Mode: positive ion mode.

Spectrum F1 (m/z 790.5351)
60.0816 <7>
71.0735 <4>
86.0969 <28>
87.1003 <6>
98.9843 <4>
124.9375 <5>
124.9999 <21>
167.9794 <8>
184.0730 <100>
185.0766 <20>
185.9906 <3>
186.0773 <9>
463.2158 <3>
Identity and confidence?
Fragments with one fitting formula: 86.0969 C5H12N+, 60.0816 C3H10N+. The spectrum may be mixed. Elutes at 12.6 min. Collision energy 40.

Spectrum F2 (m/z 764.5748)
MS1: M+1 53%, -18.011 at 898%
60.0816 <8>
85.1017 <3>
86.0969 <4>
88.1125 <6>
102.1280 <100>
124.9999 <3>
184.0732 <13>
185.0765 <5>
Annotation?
Fragments with one fitting formula: 102.1280 C6H16N+, 88.1125 C5H14N+, 60.0816 C3H10N+. Elutes at 12.6 min. Collision energy 40.

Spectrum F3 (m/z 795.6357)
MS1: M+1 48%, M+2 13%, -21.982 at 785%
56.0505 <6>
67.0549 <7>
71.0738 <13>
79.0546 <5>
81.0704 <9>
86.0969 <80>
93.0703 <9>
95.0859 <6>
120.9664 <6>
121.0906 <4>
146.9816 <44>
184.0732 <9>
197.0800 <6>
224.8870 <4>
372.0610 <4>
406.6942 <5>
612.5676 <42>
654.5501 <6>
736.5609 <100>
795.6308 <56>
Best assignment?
Fragments with one fitting formula: 95.0859 C7H11+, 93.0703 C7H9+, 86.0969 C5H12N+, 81.0704 C6H9+, 79.0546 C6H7+, 67.0549 C5H7+, 56.0505 C3H6N+. Elutes at 12.9 min. Collision energy 40.

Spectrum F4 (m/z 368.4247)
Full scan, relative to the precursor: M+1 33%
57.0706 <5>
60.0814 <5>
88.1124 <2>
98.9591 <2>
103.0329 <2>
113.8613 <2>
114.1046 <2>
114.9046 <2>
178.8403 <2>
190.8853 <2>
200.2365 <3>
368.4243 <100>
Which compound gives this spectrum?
Composition C25H54N+; not identified further. This scan alone may not settle the call. Elutes at 12.7 min. Collision energy 40.

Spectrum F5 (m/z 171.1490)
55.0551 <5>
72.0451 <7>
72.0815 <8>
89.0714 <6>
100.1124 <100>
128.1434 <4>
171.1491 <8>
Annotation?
Ion C9H19N2O+, likely [M+H]+ of C9H18N2O; structure open. (p = 0.87) The spectrum may be mixed. Elutes at 13.0 min. Collision energy 40.
Peak assignments: 55.0551 = C4H7+; 72.0451 = C3H6NO+ loss of C6H13N; 72.0815 = C4H10N+ loss of C5H9NO; 89.0714 = C3H9N2O+ loss of C6H10; 100.1124 = C6H14N+ loss of C3H5NO; 128.1434 = C8H18N+ loss of HNCO; 171.1491 = precursor
Possible structures for C9H18N2O [M+H]+ (probability): 2-amino-N-cyclohexylpropanamide, CC(N)C(=O)NC1CCCCC1, p=0.21; other, p=0.79

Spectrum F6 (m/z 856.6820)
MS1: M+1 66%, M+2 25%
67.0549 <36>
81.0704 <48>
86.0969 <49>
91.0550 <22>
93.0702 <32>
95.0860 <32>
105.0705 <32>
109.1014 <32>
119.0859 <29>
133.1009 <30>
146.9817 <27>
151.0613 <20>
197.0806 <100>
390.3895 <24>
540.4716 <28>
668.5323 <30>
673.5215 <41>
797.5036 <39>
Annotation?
Fragments with one fitting formula: 133.1009 C10H13+, 119.0859 C9H11+, 109.1014 C8H13+, 105.0705 C8H9+, 95.0860 C7H11+, 93.0702 C7H9+, 91.0550 C7H7+, 86.0969 C5H12N+, 81.0704 C6H9+, 67.0549 C5H7+. Elutes at 13.0 min. Collision energy 40.

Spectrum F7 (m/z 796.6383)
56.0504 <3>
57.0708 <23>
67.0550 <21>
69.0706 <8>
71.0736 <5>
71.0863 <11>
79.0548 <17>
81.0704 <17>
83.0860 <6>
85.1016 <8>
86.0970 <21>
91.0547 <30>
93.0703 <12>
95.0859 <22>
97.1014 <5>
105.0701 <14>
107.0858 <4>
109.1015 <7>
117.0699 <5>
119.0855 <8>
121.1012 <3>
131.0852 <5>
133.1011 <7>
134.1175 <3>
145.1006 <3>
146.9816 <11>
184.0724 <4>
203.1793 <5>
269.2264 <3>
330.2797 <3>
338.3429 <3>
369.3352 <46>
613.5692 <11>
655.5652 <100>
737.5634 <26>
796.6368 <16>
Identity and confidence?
Composition C44H89N2NaO6P+; not identified further. What was isolated is the M+1 isotope of that ion. (p = 0.93) The spectrum may be mixed. Elutes at 12.9 min. Collision energy 40.

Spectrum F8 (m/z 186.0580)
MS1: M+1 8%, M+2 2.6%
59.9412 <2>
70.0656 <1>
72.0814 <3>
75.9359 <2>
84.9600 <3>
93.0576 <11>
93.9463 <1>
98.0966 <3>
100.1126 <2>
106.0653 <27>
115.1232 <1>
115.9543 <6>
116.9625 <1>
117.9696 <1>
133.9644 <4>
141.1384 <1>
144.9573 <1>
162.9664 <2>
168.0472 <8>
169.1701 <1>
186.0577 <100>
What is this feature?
Best ion formula, uncertain: C8H12NO2S+. The call may need more than this one scan. (p = 0.67). Elutes at 12.8 min. Collision energy 40.
Peak assignments: 70.0656 = C4H8N+; 72.0814 = C4H10N+; 93.0576 = C6H7N+•; 98.0966 = C6H12N+ loss of C2O2S; 106.0653 = C7H8N+ loss of CH4O2S; 168.0472 = C8H10NOS+ loss of H2O; 186.0577 = precursor

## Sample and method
Organism or sample type: Mus musculus
MS platform: Thermo Q Exactive Plus Orbitrap
Run details: method: positive ion mode, reversed phase C18; time: 2 weeks post-surgery; treatment: sham surgery (control); genotype: Fgf21 floxed control (wild type); material: heart; chromatography: Reversed phase; ACQUITY UPLC CSH C18 (100 x 2.1mm,1.7um)
Study: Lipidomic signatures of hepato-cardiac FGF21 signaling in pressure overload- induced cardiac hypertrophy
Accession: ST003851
